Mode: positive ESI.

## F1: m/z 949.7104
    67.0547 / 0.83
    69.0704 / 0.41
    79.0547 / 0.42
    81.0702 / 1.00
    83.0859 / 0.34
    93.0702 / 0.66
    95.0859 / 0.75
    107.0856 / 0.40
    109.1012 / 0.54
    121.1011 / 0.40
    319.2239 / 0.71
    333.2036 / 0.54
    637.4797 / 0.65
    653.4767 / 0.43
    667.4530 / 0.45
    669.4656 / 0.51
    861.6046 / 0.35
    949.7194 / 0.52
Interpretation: Small ions: 109.1012 C8H13+, 107.0856 C8H11+, 95.0859 C7H11+, 93.0702 C7H9+, 83.0859 C6H11+, 81.0702 C6H9+, 79.0547 C6H7+, 69.0704 C5H9+, 67.0547 C5H7+. No confident formula. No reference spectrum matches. RT = 10.3 min

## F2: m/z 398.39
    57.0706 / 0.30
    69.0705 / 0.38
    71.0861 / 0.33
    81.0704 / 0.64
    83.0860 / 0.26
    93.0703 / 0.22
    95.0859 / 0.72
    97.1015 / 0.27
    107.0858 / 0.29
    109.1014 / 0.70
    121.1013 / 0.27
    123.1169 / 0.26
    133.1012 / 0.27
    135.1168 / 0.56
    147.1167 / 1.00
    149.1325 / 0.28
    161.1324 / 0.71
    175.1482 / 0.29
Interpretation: Small ions: 161.1324 C12H17+, 149.1325 C11H17+, 147.1167 C11H15+, 123.1169 C9H15+, 109.1014 C8H13+, 107.0858 C8H11+, 97.1015 C7H13+, 95.0859 C7H11+, 93.0703 C7H9+, 83.0860 C6H11+, 81.0704 C6H9+, 71.0861 C5H11+, 69.0705 C5H9+, 57.0706 C4H9+. No confident formula. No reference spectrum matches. RT = 10.3 min

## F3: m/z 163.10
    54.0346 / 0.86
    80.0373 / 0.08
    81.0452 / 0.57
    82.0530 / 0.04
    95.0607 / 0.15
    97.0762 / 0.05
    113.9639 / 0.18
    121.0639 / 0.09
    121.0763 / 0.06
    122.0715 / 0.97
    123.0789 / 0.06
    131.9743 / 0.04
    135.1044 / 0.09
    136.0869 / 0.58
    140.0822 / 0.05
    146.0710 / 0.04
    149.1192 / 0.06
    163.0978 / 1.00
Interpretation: Small ions: 121.0763 C7H9N2+, 95.0607 C5H7N2+, 81.0452 C4H5N2+, 54.0346 C3H4N+. No confident formula. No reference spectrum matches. RT = 10.7 min

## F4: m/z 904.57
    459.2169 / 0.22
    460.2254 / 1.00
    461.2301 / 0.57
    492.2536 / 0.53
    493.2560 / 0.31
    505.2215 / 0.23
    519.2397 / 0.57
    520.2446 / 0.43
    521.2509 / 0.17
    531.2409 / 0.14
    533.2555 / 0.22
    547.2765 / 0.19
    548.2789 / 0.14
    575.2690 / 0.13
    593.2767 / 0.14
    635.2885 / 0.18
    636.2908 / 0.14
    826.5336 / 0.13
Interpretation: Likely formula C55H74N4O7 ([M+H]+, ion C55H75N4O7+). What was isolated is the M+1 isotope of that ion. RT = 10.6 min

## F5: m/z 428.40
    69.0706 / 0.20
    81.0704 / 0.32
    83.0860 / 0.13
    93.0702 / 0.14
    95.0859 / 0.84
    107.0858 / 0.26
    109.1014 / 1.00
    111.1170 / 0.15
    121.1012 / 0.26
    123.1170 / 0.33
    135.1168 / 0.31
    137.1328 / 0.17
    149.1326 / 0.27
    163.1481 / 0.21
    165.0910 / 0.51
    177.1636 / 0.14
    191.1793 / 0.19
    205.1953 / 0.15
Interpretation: Small ions: 163.1481 C12H19+, 149.1326 C11H17+, 137.1328 C10H17+, 123.1170 C9H15+, 111.1170 C8H15+, 109.1014 C8H13+, 107.0858 C8H11+, 95.0859 C7H11+, 93.0702 C7H9+, 83.0860 C6H11+, 81.0704 C6H9+, 69.0706 C5H9+. No confident formula. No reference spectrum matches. RT = 10.2 min

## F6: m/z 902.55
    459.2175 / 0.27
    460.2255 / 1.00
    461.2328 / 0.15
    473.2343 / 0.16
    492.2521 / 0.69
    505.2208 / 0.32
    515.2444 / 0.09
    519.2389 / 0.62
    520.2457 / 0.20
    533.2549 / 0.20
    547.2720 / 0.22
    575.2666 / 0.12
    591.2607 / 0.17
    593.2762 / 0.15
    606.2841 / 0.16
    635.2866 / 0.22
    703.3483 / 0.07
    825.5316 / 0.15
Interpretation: Best ion formula, uncertain: C55H73N4O7+. What was isolated is the M+1 isotope of that ion. RT = 10.6 min

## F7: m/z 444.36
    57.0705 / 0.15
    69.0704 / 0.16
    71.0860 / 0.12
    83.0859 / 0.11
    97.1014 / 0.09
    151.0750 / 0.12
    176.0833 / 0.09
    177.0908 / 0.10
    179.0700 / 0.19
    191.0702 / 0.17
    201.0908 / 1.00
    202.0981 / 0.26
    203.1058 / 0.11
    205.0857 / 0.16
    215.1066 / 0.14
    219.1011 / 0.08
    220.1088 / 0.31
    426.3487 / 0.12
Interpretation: Small ions: 97.1014 C7H13+, 83.0859 C6H11+, 71.0860 C5H11+, 69.0704 C5H9+, 57.0705 C4H9+. No confident formula. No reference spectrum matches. RT = 10.2 min

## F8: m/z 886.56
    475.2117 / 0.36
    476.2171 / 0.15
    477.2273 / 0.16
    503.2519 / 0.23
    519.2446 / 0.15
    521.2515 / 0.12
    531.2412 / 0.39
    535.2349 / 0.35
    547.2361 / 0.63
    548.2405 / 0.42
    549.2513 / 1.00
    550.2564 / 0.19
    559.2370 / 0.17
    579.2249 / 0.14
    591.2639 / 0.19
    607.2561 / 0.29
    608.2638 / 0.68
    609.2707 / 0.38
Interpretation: Best ion formula, uncertain: C55H73N4O6+. What was isolated is the M+1 isotope of that ion. RT = 10.5 min

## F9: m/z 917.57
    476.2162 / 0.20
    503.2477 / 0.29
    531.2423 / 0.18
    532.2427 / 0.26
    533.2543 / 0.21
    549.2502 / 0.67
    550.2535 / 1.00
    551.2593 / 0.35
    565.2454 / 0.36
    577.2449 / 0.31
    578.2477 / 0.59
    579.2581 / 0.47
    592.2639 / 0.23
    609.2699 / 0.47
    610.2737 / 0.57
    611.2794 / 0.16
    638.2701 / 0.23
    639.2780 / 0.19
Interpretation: No confident formula. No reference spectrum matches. RT = 10.5 min

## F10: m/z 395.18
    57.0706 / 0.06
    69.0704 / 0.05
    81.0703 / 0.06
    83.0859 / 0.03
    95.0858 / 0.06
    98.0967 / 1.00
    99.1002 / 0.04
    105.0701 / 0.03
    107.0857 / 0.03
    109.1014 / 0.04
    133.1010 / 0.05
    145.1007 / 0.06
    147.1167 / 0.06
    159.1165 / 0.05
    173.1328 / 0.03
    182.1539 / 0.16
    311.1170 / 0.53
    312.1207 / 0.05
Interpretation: Small ions: 159.1165 C12H15+, 147.1167 C11H15+, 145.1007 C11H13+, 98.0967 C6H12N+, 95.0858 C7H11+, 81.0703 C6H9+, 57.0706 C4H9+. No confident formula. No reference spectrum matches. RT = 10.3 min

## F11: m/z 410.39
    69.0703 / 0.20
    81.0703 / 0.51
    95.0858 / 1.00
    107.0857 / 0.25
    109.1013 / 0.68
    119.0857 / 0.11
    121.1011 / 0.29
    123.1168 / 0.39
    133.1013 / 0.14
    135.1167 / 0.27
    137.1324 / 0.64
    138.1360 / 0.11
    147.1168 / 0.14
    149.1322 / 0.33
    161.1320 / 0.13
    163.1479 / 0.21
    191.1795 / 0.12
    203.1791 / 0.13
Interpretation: Small ions: 163.1479 C12H19+, 161.1320 C12H17+, 149.1322 C11H17+, 147.1168 C11H15+, 137.1324 C10H17+, 123.1168 C9H15+, 119.0857 C9H11+, 109.1013 C8H13+, 107.0857 C8H11+, 95.0858 C7H11+, 81.0703 C6H9+, 69.0703 C5H9+. No confident formula. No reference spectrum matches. RT = 10.2 min

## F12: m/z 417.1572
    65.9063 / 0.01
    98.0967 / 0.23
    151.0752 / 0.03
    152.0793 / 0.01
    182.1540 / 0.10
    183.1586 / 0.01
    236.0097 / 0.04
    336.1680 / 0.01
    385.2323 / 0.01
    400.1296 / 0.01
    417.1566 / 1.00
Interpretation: Small ions: 98.0967 C6H12N+. No confident formula. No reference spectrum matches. RT = 10.3 min

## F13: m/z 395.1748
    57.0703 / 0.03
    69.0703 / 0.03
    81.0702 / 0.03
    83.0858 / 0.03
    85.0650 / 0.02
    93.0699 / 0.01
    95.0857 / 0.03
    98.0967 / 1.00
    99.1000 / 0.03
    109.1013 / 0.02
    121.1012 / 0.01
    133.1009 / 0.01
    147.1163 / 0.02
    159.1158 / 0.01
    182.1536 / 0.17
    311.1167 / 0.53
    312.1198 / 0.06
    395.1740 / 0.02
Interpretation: Small ions: 98.0967 C6H12N+. No confident formula. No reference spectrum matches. RT = 10.2 min

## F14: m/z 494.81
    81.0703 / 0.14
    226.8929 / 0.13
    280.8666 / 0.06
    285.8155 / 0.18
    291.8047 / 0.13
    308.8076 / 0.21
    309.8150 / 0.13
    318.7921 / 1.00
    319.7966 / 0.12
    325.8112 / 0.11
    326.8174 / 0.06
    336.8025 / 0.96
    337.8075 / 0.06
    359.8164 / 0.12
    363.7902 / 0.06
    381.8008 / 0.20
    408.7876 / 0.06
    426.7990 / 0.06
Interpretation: Likely inorganic or metal-containing ion. RT = 10.6 min

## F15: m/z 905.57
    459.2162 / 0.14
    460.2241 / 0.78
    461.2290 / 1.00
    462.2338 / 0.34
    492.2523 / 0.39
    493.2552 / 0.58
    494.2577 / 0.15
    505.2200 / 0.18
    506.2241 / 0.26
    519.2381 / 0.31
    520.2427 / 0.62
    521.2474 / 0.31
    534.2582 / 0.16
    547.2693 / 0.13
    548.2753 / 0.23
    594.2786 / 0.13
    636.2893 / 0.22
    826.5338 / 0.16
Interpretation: Likely formula C55H74N4O7 ([M+H]+, ion C55H75N4O7+). Class: Tetrapyrroles and derivatives. What was isolated is the M+2 isotope of that ion. RT = 10.6 min

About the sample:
Species: Euphorbiaceae
MS platform: Q-Exactive Plus
Study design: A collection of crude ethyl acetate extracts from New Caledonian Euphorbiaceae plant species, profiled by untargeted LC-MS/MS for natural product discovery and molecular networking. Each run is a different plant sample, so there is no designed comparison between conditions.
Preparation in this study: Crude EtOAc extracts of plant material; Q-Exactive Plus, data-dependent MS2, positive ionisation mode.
Method: Q-Exactive Plus, ddMS2, positive mode
Setting: New Caledonia
Extract: ethyl acetate
Material: plant crude extract
Study: New Caledonian Euphorbiaceae part1
